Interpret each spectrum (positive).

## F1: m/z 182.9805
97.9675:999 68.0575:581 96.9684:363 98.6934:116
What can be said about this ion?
Likely inorganic or metal-containing ion. A better scan would help confirm this. (p = 0.71). RT 8.3 min.

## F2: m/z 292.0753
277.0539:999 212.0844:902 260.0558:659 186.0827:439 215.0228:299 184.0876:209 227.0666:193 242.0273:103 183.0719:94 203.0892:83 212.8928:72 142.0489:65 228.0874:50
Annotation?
The ion is C13H14N3O3S+. A better scan would help confirm this. RT 9.8 min.

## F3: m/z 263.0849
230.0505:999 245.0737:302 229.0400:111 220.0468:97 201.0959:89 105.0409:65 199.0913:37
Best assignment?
Ion C13H15N2O2S+, likely [M+H]+ of C13H14N2O2S; structure open. (p = 0.88). RT 10.7 min.
Peaks: 245.0737: C13H13N2OS+ (H2O lost); 229.0400: C12H9N2OS+ (CH6O lost)
Chance of each structure for C13H14N2O2S [M+H]+: COc1cc(-c2ccccn2)nc(CO)c1SC: 0.46; other: 0.54

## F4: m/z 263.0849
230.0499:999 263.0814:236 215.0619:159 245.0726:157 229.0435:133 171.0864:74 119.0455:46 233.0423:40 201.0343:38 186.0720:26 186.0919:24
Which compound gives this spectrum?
Ion C13H15N2O2S+, likely [M+H]+ of C13H14N2O2S; structure open. (p = 0.87). RT 11.4 min.
Peaks: 263.0814: C13H15N2O2S+ (precursor); 245.0726: C13H13N2OS+ (H2O lost); 229.0435: C12H9N2OS+ (CH6O lost); 215.0619: C12H11N2S+ (CH4O2 lost)
Chance of each structure for C13H14N2O2S [M+H]+: COc1cc(-c2ccccn2)nc(CO)c1SC: 0.46; other: 0.54

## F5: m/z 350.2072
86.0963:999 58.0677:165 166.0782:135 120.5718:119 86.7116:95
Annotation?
Ion formula probably C18H28N3O4+. (p = 0.71). RT 11.8 min.
Peaks: 86.0963: C5H12N+
Chance of each structure for C18H24N2O4 [M+NH4]+: CCOC(=O)c1oc2ccccc2c1NC(=O)CCN(CC)CC: 0.15; other: 0.85

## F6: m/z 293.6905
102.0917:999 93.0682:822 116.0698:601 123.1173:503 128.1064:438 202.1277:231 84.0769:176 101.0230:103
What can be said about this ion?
No confident formula. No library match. RT 11.8 min.

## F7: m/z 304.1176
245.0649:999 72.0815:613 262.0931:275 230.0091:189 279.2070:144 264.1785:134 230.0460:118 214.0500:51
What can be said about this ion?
Candidate ion formulas, none certain: C16H18NO5+, score 0.68. Top candidate: [M+H]+ of C16H17NO5. If C16H18NO5+: peaks explained: 230.0460 C12H8NO4+, 214.0500 C12H8NO3+, 72.0815 C4H10N+. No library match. RT 12.2 min.

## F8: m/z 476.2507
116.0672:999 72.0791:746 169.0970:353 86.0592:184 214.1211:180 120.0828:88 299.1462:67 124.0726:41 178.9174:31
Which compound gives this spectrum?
Fragments with one fitting formula: 86.0592 C4H8NO+, 72.0791 C4H10N+. No confident formula. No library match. RT 12.2 min.

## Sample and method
Species: Nocardia sp.
Mass spectrometer: 6530A Q-TOF LC/MS
Study design: Extracts of environmental Streptomyces and Nocardia actinobacterial isolates from Mexico were profiled by LC-MS/MS for natural products discovery. The design is a survey of isolates without treatment groups.
Latitude and longitude as deposited: 26.59 N, 102.03 W
Strain: CC227C
Title: Mexican Actinobacterial Isolates
